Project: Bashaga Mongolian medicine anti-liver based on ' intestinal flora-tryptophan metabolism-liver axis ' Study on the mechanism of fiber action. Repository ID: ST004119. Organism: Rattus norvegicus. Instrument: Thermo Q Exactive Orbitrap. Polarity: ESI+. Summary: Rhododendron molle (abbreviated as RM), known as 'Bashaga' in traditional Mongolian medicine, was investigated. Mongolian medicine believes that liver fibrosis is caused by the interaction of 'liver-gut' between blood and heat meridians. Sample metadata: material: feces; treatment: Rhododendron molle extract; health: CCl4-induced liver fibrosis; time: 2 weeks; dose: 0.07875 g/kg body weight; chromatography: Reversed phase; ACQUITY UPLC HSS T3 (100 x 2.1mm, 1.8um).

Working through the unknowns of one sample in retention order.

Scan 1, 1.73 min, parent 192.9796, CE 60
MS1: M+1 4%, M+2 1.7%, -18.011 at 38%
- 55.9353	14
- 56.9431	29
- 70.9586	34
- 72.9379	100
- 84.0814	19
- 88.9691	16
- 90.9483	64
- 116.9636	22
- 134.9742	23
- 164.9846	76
Reads as inorganic or metal-containing ion.

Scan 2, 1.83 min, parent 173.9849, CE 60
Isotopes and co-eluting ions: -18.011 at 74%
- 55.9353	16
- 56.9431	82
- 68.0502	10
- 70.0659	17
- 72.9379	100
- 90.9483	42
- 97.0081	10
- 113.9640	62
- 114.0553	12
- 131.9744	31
Reads as inorganic or metal-containing ion.

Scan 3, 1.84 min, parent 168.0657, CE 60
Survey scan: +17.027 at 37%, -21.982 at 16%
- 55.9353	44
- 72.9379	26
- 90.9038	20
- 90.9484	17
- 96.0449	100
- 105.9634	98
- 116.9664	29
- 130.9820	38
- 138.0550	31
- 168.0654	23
The ion is C8H10NO3+. A better scan would help confirm this. Much of the strong signal is not assigned to this ion.
